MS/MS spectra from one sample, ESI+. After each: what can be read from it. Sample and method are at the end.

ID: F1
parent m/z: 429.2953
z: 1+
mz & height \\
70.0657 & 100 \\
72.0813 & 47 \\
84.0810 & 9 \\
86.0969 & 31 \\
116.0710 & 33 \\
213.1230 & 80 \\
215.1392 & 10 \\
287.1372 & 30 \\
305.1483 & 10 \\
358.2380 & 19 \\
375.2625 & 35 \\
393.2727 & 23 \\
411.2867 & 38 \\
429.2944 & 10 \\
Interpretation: Tentative composition C22H41N2O6+. tR 7.1 min.
Peak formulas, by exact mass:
  429.2944: precursor
  358.2380: C22H32NO3+ (loss of H9NO3)
  287.1372: C13H21NO6+•
  215.1392: C10H19N2O3+
  213.1230: C10H17N2O3+
  116.0710: C5H10NO2+
  86.0969: C5H12N+
  84.0810: C5H10N+
  72.0813: C4H10N+
  70.0657: C4H8N+

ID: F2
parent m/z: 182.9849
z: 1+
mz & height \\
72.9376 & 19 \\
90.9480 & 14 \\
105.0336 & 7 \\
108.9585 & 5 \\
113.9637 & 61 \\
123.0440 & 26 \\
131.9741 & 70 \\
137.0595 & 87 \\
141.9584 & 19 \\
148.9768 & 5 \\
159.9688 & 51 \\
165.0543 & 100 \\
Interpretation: Likely inorganic or metal-containing ion. tR 7.1 min.

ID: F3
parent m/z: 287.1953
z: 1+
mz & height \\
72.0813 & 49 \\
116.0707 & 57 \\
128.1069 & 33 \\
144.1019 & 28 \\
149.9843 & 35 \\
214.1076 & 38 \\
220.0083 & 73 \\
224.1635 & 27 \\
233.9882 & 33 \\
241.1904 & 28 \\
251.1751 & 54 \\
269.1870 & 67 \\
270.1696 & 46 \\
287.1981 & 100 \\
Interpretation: Mass differences fit NH3 to 270.1696, 2 H2O to 251.1751, CH2O2 to 241.1904. Fragments with one fitting formula: 144.1019 C7H14NO2+, 128.1069 C7H14NO+, 116.0707 C5H10NO2+. tR 7.1 min.

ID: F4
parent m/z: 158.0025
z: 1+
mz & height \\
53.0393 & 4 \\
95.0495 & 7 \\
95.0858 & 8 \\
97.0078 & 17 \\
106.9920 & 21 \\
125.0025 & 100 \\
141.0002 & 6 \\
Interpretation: Unassigned. tR 7.1 min.

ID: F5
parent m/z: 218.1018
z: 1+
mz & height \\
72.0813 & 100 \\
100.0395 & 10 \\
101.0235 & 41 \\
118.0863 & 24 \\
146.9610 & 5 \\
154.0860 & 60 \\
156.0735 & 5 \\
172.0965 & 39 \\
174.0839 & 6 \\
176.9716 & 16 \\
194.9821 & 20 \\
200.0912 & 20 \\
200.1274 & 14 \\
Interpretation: [M+H]+ of C9H15NO5, probably 2-(3-carboxypropanoylamino)-3-methylbutanoic acid, CC(C)C(NC(=O)CCC(=O)O)C(=O)O. tR 7.1 min.
Peak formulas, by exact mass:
  200.0912: C9H14NO4+ (loss of H2O)
  172.0965: C8H14NO3+ (loss of CH2O2)
  154.0860: C8H12NO2+ (loss of CH2O2 + H2O)
  118.0863: C5H12NO2+
  101.0235: C4H5O3+
  100.0395: C4H6NO2+
  72.0813: C4H10N+ valine immonium
Chance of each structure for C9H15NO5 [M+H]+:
  2-(3-carboxypropanoylamino)-3-methylbutanoic acid, CC(C)C(NC(=O)CCC(=O)O)C(=O)O (0.71)
  other (0.29)

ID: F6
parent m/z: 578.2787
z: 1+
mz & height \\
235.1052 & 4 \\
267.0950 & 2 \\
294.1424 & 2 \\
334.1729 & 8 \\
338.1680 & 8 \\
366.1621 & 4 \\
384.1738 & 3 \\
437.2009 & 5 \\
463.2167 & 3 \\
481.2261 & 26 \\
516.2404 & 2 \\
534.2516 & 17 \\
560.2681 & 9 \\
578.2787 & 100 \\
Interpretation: Likely formula C25H41N5O9 ([M+Na]+, ion C25H41N5NaO9+). tR 7.2 min.
Peak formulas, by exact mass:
  578.2787: precursor
  560.2681: C25H39N5NaO8+ (loss of H2O)
  481.2261: C20H34N4NaO8+ (loss of C5H7NO)
  463.2167: C20H32N4NaO7+
  437.2009: C18H30N4NaO7+
  384.1738: C15H27N3NaO7+
  366.1621: C12H24N5O8+
  338.1680: C14H25N3NaO5+
  294.1424: C12H21N3NaO4+
  267.0950: C10H16N2NaO5+
  235.1052: C10H16N2NaO3+

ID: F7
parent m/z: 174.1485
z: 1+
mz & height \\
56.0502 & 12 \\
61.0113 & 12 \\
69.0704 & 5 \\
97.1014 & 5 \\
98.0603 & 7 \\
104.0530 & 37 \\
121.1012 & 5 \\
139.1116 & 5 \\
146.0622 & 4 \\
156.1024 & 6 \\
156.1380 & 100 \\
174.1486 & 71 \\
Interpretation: Tentatively 9-aminononanoic acid, NCCCCCCCCC(=O)O (C9H19NO2, [M+H]+). tR 7.2 min.
Peak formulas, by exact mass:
  174.1486: precursor
  156.1380: C9H18NO+ (loss of H2O)
  139.1116: C9H15O+ (loss of H2O + NH3)
  121.1012: C9H13+ (loss of 2 H2O + NH3)
  97.1014: C7H13+ (loss of C2H7NO2)
  69.0704: C5H9+
  56.0502: C3H6N+
Chance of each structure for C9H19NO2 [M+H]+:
  9-aminononanoic acid, NCCCCCCCCC(=O)O (0.63)
  other (0.37)

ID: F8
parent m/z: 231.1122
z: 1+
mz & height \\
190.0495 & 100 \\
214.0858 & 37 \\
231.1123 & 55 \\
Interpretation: Tentative composition C13H15N2O2+. Some main peaks are unassigned, so the spectrum may be mixed. tR 7.2 min.

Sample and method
Organism: Mus musculus
Study design: Study of the effect of hyperoside (hyperin) on lipid metabolism in high-fat diet fed mice, using a multi-omics strategy including metabolomics, transcriptomics and gut flora analysis.
Run details: treatment: high-fat diet
Dataset: The effect of Hyperoside in High-fat Fed mus on Metabolism
Repository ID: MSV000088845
